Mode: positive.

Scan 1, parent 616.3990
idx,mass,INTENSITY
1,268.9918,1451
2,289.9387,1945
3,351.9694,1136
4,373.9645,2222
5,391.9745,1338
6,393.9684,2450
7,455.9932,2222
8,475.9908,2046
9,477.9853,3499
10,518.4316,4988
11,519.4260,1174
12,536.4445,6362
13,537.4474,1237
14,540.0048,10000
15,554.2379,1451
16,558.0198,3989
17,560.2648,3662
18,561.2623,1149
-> Best ion formula, uncertain: C31H58N3O7S+. This scan alone may not settle the call. Much of the strong signal is not assigned to this ion. Retention 243 s.

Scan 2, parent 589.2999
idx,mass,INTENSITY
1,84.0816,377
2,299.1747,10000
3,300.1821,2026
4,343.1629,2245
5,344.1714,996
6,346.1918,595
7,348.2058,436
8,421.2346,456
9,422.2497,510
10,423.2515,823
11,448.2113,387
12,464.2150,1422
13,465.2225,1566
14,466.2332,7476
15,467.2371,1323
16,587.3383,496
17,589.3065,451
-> C33H41N4O6+; most likely C33H40N4O6 as [M+H]+. No structure assigned. Likely class: Tetrapyrroles and derivatives. This scan alone may not settle the call. Retention 257 s.
Fragment ions: m/z 299.1747 C18H23N2O2+; m/z 300.1821 C18H24N2O2+•; m/z 343.1629 C19H23N2O4+; m/z 348.2058 C22H26N3O+; m/z 422.2497 C23H36NO6+ (C10H5N3 lost); m/z 464.2150 C26H30N3O5+ (C7H11NO lost); m/z 465.2225 C28H33O6+ (C5H8N4 lost)
Structure candidates for C33H40N4O6 [M+H]+, most likely first: C=CC1=C(C)C(CC2=NC(=Cc3[nH]c(CC4NC(=O)C(C)=C4CC)c(C)c3CCC(=O)O)C(CCC(=O)O)=C2C)NC1=O, p=0.47; not listed, p=0.53

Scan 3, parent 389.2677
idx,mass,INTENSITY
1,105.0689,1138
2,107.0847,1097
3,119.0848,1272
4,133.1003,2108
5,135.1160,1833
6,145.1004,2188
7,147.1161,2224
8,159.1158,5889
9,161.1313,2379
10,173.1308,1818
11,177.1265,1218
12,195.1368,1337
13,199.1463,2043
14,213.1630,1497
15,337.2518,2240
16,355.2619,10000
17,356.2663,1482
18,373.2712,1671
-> Composition C24H37O4+; not identified further. Likely class: Steroids and steroid derivatives. Retention 297 s.
Fragment ions: m/z 105.0689 C8H9+; m/z 107.0847 C8H11+; m/z 119.0848 C9H11+; m/z 133.1003 C10H13+; m/z 135.1160 C10H15+; m/z 145.1004 C11H13+; m/z 147.1161 C11H15+; m/z 159.1158 C12H15+; m/z 161.1313 C12H17+; m/z 173.1308 C13H17+; m/z 177.1265 C12H17O+; m/z 195.1368 C12H19O2+ (C12H18O2 lost); m/z 199.1463 C15H19+ (C9H18O4 lost); m/z 213.1630 C16H21+ (C8H16O4 lost)

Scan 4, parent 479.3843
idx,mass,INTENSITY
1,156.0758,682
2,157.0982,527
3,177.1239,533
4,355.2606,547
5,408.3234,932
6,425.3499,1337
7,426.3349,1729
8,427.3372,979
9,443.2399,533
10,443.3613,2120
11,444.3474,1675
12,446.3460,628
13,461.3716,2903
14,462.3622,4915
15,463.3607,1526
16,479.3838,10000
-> C28H51N2O4+; most likely C28H50N2O4 as [M+H]+. No structure assigned. Likely class: Steroids and steroid derivatives. Retention 238 s.
Fragment ions: m/z 408.3234 C28H42NO+ (H9NO3 lost); m/z 425.3499 C28H45N2O+ (3 H2O lost); m/z 426.3349 C28H44NO2+ (2 H2O + NH3 lost); m/z 443.3613 C28H47N2O2+ (2 H2O lost); m/z 444.3474 C28H46NO3+ (H2O + NH3 lost); m/z 446.3460 C27H46N2O3+•; m/z 461.3716 C28H49N2O3+ (H2O lost); m/z 463.3607 C28H49NO4+•; m/z 479.3838 C28H51N2O4+ (precursor)
Structure candidates for C28H50N2O4 [M+H]+, most likely first: CC(CCC(=O)NCCCCN)C1CCC2C3C(O)C(O)C4CC(O)CCC4(C)C3CCC12C (in silico), p=0.18; not listed, p=0.82

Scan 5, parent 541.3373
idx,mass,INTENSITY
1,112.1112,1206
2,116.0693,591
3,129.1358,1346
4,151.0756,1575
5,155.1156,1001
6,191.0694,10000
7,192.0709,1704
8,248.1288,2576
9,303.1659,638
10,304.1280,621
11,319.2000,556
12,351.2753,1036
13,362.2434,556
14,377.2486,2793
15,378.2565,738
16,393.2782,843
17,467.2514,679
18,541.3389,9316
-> C30H45N4O5+; most likely C30H44N4O5 as [M+H]+. No structure assigned. Retention 174 s.
Fragment ions: m/z 112.1112 C7H14N+; m/z 116.0693 C5H10NO2+; m/z 191.0694 C11H11O3+; m/z 248.1288 C17H16N2+•; m/z 303.1659 C12H23N4O5+; m/z 304.1280 C15H18N3O4+; m/z 319.2000 C18H27N2O3+; m/z 393.2782 C27H37O2+ (C3H8N4O3 lost); m/z 467.2514 C27H35N2O5+ (C3H10N2 lost); m/z 541.3389 C30H45N4O5+ (precursor)

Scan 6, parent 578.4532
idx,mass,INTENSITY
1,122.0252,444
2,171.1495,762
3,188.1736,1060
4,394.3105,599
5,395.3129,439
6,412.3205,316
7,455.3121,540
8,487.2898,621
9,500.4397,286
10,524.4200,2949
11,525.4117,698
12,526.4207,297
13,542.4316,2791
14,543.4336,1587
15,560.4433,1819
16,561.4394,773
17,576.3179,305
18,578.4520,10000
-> C33H60N3O5+; most likely C33H59N3O5 as [M+H]+. No structure assigned. Likely class: Steroids and steroid derivatives. This scan alone may not settle the call. Retention 264 s.
Fragment ions: m/z 188.1736 C9H22N3O+; m/z 395.3129 C24H43O4+ (C9H17N3O lost); m/z 524.4200 C33H54N3O2+ (3 H2O lost); m/z 525.4117 C29H55N3O5+•; m/z 526.4207 C29H56N3O5+ (C4H4 lost); m/z 542.4316 C33H56N3O3+ (2 H2O lost); m/z 543.4336 C33H57N3O3+•; m/z 578.4520 C33H60N3O5+ (precursor)
Structure candidates for C33H59N3O5 [M+H]+, most likely first: CC(=O)NCCCCNCCCNC(=O)CCC(C)C1CCC2C3C(O)C(O)C4CC(O)CCC4(C)C3CCC12C, p=0.17; N-acetyl-spermidine-CA, CC(=O)NCCCCNCCCNC(=O)CCC(C)C1CCC2C3C(O)CC4CC(O)CCC4(C)C3CC(O)C12C, p=0.17; CC(=O)NCCCNCCCCNC(=O)CCC(C)C1CCC2C3C(O)CC4CC(O)CCC4(C)C3CC(O)C12C (in silico), p=0.12; not listed, p=0.54

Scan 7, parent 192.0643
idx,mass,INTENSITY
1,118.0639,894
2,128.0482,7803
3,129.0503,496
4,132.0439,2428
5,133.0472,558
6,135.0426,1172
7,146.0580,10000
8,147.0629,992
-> Likely (2-oxo-2,3-dihydro-1H-indol-3-yl)acetic acid, O=C(O)CC1C(O)=Nc2ccccc21 (C10H9NO3, [M+H]+). Likely class: Indoles and derivatives. Retention 159 s.
Fragment ions: m/z 118.0639 C8H8N+ (C2H2O3 lost); m/z 128.0482 C9H6N+ (CH2O2 + H2O lost); m/z 132.0439 C8H6NO+ from *C1C(O)=Nc2ccccc21; m/z 135.0426 C8H7O2+ (C2H3NO lost); m/z 146.0580 C9H8NO+ (CH2O2 lost)
Structure candidates for C10H9NO3 [M+H]+, most likely first: (2-oxo-2,3-dihydro-1H-indol-3-yl)acetic acid, O=C(O)CC1C(O)=Nc2ccccc21, p=0.88; not listed, p=0.12

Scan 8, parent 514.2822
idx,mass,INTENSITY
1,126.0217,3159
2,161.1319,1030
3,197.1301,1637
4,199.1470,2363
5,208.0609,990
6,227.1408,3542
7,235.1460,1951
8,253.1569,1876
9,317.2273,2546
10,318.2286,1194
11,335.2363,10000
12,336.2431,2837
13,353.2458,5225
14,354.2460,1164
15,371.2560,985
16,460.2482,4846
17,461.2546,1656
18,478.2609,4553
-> [M+H]+ of C26H43NO7S; best candidate, uncertain: 7-oxo-taurodeoxycholate, CC(CCC(=O)NCCS(=O)(=O)O)C1CCC2C3C(=O)CC4CC(O)CCC4(C)C3CC(O)C12C. Likely class: Steroids and steroid derivatives. Retention 248 s.
Fragment ions: m/z 126.0217 C2H8NO3S+; m/z 161.1319 C12H17+; m/z 197.1301 C15H17+; m/z 199.1470 C15H19+; m/z 227.1408 C16H19O+; m/z 235.1460 C18H19+; m/z 253.1569 C18H21O+; m/z 317.2273 C21H33S+ (C5H11NO7 lost); m/z 336.2431 C24H32O+•; m/z 353.2458 C24H33O2+ (C2H11NO5S lost); m/z 371.2560 C24H35O3+ (C2H9NO4S lost); m/z 460.2482 C26H38NO4S+ (3 H2O lost); m/z 461.2546 C23H41O7S+ (C3H3N lost); m/z 478.2609 C26H40NO5S+ (2 H2O lost)
Structure candidates for C26H43NO7S [M+H]+, most likely first: 7-oxo-taurodeoxycholate, CC(CCC(=O)NCCS(=O)(=O)O)C1CCC2C3C(=O)CC4CC(O)CCC4(C)C3CC(O)C12C, p=0.69; not listed, p=0.31

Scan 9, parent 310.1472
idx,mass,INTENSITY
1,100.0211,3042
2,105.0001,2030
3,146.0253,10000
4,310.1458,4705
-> Best ion formula, uncertain: C16H24NO3S+. Retention 142 s.
Fragment ions: m/z 100.0211 C4H6NS+; m/z 105.0001 C3H5O2S+; m/z 146.0253 C5H8NO2S+ (C11H16O lost); m/z 310.1458 C16H24NO3S+ (precursor)
Structure candidates for C16H23NO3S [M+H]+, most likely first: CCC(C)(C)c1ccc(OCC2NC(C(=O)O)CS2)cc1, p=0.10; Cc1ccc(C(C)(C)C)c(OCC2NC(C(=O)O)CS2)c1, p=0.08; not listed, p=0.82

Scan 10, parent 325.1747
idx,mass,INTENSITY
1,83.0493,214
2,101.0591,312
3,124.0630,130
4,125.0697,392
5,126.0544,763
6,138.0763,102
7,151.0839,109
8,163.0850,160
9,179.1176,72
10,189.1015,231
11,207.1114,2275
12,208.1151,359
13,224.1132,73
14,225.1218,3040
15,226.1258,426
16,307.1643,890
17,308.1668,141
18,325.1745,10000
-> Best ion formula, uncertain: C16H25N2O5+. This spectrum alone may not be enough to confirm it. Retention 166 s.
Fragment ions: m/z 83.0493 C5H7O+; m/z 101.0591 C5H9O2+; m/z 125.0697 C6H9N2O+; m/z 126.0544 C6H8NO2+ (C10H17NO3 lost); m/z 163.0850 C9H11N2O+ (C7H14O4 lost); m/z 189.1015 C11H13N2O+ (C5H12O4 lost); m/z 207.1114 C11H15N2O2+ (C5H10O3 lost); m/z 225.1218 C11H17N2O3+ (C5H8O2 lost); m/z 307.1643 C16H23N2O4+ (H2O lost); m/z 325.1745 C16H25N2O5+ (precursor)

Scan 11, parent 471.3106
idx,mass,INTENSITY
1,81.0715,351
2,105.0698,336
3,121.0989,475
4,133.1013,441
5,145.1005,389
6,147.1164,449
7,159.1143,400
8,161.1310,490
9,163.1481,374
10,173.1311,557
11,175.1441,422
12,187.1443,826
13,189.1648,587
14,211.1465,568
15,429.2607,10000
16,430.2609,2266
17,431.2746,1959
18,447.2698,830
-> C29H43O5+; most likely C29H42O5 as [M+H]+. No structure assigned. This scan alone may not settle the call. Retention 296 s.
Fragment ions: m/z 133.1013 C10H13+; m/z 147.1164 C11H15+; m/z 161.1310 C12H17+; m/z 173.1311 C13H17+; m/z 211.1465 C16H19+; m/z 429.2607 C26H37O5+ (C3H6 lost); m/z 431.2746 C26H39O5+ (C3H4 lost)

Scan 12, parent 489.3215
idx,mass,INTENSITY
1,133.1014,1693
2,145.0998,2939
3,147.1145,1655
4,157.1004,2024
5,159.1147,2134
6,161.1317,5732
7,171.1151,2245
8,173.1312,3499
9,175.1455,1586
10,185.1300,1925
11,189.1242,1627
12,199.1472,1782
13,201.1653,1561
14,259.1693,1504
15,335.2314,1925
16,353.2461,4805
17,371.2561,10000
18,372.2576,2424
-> Best ion formula, uncertain: C29H45O6+. This scan alone may not settle the call. Retention 269 s.
Fragment ions: m/z 133.1014 C10H13+; m/z 145.0998 C11H13+; m/z 157.1004 C12H13+; m/z 159.1147 C12H15+; m/z 161.1317 C12H17+; m/z 171.1151 C13H15+; m/z 173.1312 C13H17+; m/z 185.1300 C14H17+; m/z 199.1472 C15H19+; m/z 259.1693 C17H23O2+; m/z 353.2461 C24H33O2+ (C5H12O4 lost); m/z 371.2561 C24H35O3+ (C5H10O3 lost)
Structure candidates for C29H44O6 [M+H]+, most likely first: CC1(C)CCC2(C(=O)O)CCC3=C(CCC4C3(C)CCC3C4(C)CC(O)C(O)C3(C)C(=O)O)C2C1, p=0.23; not listed, p=0.77

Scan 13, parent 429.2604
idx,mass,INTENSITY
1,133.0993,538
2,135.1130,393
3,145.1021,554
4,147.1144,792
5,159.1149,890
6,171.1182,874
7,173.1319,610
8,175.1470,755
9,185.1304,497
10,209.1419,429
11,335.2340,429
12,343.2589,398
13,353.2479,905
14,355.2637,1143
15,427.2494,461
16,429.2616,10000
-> Best ion formula, uncertain: C24H38NaO5+. Retention 297 s.
Fragment ions: m/z 133.0993 C10H13+; m/z 159.1149 C12H15+; m/z 173.1319 C13H17+; m/z 175.1470 C13H19+; m/z 185.1304 C14H17+; m/z 343.2589 C21H36NaO2+ (C3H2O3 lost); m/z 429.2616 C24H38NaO5+ (precursor)

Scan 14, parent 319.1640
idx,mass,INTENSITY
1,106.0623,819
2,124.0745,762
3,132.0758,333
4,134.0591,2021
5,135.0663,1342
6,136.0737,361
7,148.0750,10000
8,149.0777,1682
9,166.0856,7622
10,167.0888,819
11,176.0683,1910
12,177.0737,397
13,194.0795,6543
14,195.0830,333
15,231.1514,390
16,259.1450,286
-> C17H23N2O4+; most likely C17H22N2O4 as [M+H]+. No structure assigned. Retention 229 s.
Fragment ions: m/z 124.0745 C7H10NO+ (C10H13NO3 lost); m/z 134.0591 C8H8NO+ (C9H15NO3 lost); m/z 135.0663 C8H9NO+•; m/z 148.0750 C9H10NO+ (C8H13NO3 lost); m/z 166.0856 C9H12NO2+ (C8H11NO2 lost); m/z 176.0683 C10H10NO2+ (C7H13NO2 lost); m/z 194.0795 C10H12NO3+ (C7H11NO lost)

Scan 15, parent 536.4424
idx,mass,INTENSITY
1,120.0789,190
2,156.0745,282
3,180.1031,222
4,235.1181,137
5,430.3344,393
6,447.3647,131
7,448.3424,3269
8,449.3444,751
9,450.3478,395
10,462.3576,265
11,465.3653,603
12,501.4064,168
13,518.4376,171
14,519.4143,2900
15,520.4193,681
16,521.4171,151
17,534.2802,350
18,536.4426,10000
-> C31H58N3O4+; most likely C31H57N3O4 as [M+H]+. No structure assigned. Retention 220 s.

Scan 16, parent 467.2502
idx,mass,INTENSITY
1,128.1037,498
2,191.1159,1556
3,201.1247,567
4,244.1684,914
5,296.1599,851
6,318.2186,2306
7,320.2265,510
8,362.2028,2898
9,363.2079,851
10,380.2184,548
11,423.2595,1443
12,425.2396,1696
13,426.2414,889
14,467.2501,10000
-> Best ion formula, uncertain: C22H35N4O7+. Retention 154 s.
Fragment ions: m/z 191.1159 C11H15N2O+; m/z 244.1684 C16H22NO+; m/z 318.2186 C20H30O3+•; m/z 423.2595 C21H35N4O5+ (CO2 lost); m/z 425.2396 C20H33N4O6+ (C2H2O lost); m/z 467.2501 C22H35N4O7+ (precursor)
Structure candidates for C22H34N4O7 [M+H]+, most likely first: CC(=O)NC(CCCCN=c1ccn(CCCCC(NC(C)=O)C(=O)O)c(C)c1O)C(=O)O, p=0.23; not listed, p=0.77

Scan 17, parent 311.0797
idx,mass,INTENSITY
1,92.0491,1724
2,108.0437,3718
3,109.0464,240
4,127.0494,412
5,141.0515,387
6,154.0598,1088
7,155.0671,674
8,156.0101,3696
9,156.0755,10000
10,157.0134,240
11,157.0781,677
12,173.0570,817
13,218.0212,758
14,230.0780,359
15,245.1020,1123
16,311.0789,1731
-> Likely Sulfadimethoxine, COc1cc(NS(=O)(=O)c2ccc(N)cc2)nc(OC)n1 (C12H14N4O4S, [M+H]+). Likely class: Benzene and substituted derivatives. Retention 234 s.
Fragment ions: m/z 92.0491 C6H6N+ from *c1ccc(N)cc1; m/z 108.0437 C6H6NO+; m/z 127.0494 C5H7N2O2+ (C7H8N2O2S lost); m/z 154.0598 C6H8N3O2+ from *Nc1cc(OC)nc(OC)n1; m/z 156.0101 C6H6NO2S+ from *S(=O)(=O)c1ccc(N)cc1; m/z 156.0755 C6H10N3O2+ from *Nc1cc(OC)nc(OC)n1; m/z 218.0212 C6H8N3O4S+ from *S(=O)(=O)Nc1cc(OC)nc(OC)n1; m/z 245.1020 C12H13N4O2+ (H2O2S lost); m/z 311.0789 C12H15N4O4S+ (precursor)
Structure candidates for C12H14N4O4S [M+H]+, most likely first: Sulfadimethoxine, COc1cc(NS(=O)(=O)c2ccc(N)cc2)nc(OC)n1, p=0.79; sulphamoprine, COc1cc(OC)nc(NS(=O)(=O)c2ccc(N)cc2)n1, p=0.09; Sulfadoxine, COc1ncnc(NS(=O)(=O)c2ccc(N)cc2)c1OC, p=0.05; not listed, p=0.07

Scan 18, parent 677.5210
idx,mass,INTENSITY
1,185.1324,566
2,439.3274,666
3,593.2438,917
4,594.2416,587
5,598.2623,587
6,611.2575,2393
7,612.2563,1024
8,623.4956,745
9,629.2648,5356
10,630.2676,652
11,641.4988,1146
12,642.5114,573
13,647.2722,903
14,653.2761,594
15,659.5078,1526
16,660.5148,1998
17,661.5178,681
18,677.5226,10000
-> Mass differences fit H2O to 659.5078, 2 H2O to 641.4988. Formula: undetermined. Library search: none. Retention 267 s.

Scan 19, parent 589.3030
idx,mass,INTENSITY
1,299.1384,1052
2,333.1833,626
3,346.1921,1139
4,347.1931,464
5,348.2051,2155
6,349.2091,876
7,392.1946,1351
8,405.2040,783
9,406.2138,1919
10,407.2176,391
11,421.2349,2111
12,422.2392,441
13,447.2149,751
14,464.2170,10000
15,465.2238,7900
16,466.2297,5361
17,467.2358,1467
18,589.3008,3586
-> C33H41N4O6+; most likely C33H40N4O6 as [M+H]+. No structure assigned. Likely class: Tetrapyrroles and derivatives. Retention 279 s.
Fragment ions: m/z 299.1384 C17H19N2O3+; m/z 333.1833 C23H25O2+; m/z 346.1921 C24H26O2+•; m/z 348.2051 C22H26N3O+; m/z 392.1946 C23H26N3O3+ (C10H15NO3 lost); m/z 405.2040 C26H29O4+ (C7H12N4O2 lost); m/z 406.2138 C29H28NO+ (C4H13N3O5 lost); m/z 447.2149 C28H31O5+ (C5H10N4O lost); m/z 465.2238 C28H33O6+ (C5H8N4 lost); m/z 466.2297 C26H32N3O5+ (C7H9NO lost); m/z 589.3008 C33H41N4O6+ (precursor)
Structure candidates for C33H40N4O6 [M+H]+, most likely first: CC=C1C(=CC2=NC(=Cc3[nH]c(CC4NC(=O)C(CC)=C4C)c(C)c3CCC(=O)O)C(CCC(=O)O)=C2C)NC(=O)C1C (in silico), p=0.13; not listed, p=0.87

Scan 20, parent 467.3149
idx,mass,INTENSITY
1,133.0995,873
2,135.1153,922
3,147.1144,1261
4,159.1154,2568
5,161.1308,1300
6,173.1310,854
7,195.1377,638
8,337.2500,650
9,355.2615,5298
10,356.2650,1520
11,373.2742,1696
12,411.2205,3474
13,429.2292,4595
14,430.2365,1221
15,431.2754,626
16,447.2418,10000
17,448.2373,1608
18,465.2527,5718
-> By mass alone: 173.1310 C13H17+, 161.1308 C12H17+, 159.1154 C12H15+, 135.1153 C10H15+. Formula: undetermined. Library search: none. Retention 292 s.

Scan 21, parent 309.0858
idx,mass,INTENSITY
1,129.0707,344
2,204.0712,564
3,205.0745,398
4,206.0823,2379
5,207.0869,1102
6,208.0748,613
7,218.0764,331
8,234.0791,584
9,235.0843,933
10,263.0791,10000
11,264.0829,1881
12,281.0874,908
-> Likely Flazin, O=C(O)c1cc2c([nH]c3ccccc32)c(-c2ccc(CO)o2)n1 (C17H12N2O4, [M+H]+). Likely class: Harmala alkaloids. Retention 246 s.
Fragment ions: m/z 206.0823 C14H10N2+•; m/z 208.0748 C14H10NO+ (C3H3NO3 lost); m/z 235.0843 C15H11N2O+ (C2H2O3 lost); m/z 263.0791 C16H11N2O2+ (CH2O2 lost)
Structure candidates for C17H12N2O4 [M+H]+, most likely first: Flazin, O=C(O)c1cc2c([nH]c3ccccc32)c(-c2ccc(CO)o2)n1, p=0.80; not listed, p=0.20

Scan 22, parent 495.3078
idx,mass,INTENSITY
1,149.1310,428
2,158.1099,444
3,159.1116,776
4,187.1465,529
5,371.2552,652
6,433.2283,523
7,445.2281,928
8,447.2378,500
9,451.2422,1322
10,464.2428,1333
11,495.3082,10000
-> Composition C29H44NaO5+; not identified further. This ion alone may not settle the call. Retention 311 s.

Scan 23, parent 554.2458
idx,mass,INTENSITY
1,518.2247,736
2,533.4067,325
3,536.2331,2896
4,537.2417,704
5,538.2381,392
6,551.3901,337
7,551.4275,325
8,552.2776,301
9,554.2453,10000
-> Mass differences fit H2O to 536.2331, 2 H2O to 518.2247. Formula: undetermined. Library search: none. Retention 245 s.

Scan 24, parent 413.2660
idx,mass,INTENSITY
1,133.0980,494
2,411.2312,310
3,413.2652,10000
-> Best ion formula, uncertain: C26H37O4+. This scan alone may not settle the call. Retention 329 s.

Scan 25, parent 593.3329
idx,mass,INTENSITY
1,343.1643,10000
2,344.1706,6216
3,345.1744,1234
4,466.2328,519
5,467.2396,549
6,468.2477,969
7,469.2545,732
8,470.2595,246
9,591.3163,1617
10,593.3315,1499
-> C33H45N4O6+; most likely C33H44N4O6 as [M+H]+. No structure assigned. Likely class: Tetrapyrroles and derivatives. Retention 249 s.
Fragment ions: m/z 343.1643 C19H23N2O4+; m/z 344.1706 C19H24N2O4+•; m/z 467.2396 C28H35O6+ (C5H10N4 lost); m/z 469.2545 C28H37O6+ (C5H8N4 lost); m/z 593.3315 C33H45N4O6+ (precursor)
Structure candidates for C33H44N4O6 [M+H]+, most likely first: CCC1=C(C)C(=O)NC1CC1=NC(=Cc2[nH]c(CC3NC(=O)C(CC)C3C)c(C)c2CCC(=O)O)C(CCC(=O)O)=C1C (in silico), p=0.12; CCC=C(C)C(Cc1[nH]c(C=C2N=C(CC3NC(=O)C(C)=C3CC)C(C)=C2CCC(=O)O)c(CCC(=O)O)c1C)NC=O, p=0.04; not listed, p=0.84

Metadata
Sample origin: Mus musculus
Mass spectrometer: maXis
Sample metadata: extract: 50% methanol; method: C18 UHPLC maXis positive; material: fecal pellet; treatment: control (no stimulation); genotype: ChAT-Cre; time: pre-injection day 1; latitude and longitude as deposited: 34.15 N, 118.14 W
Title: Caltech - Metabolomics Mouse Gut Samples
Keywords: mouse, fecal, cecum
Accession: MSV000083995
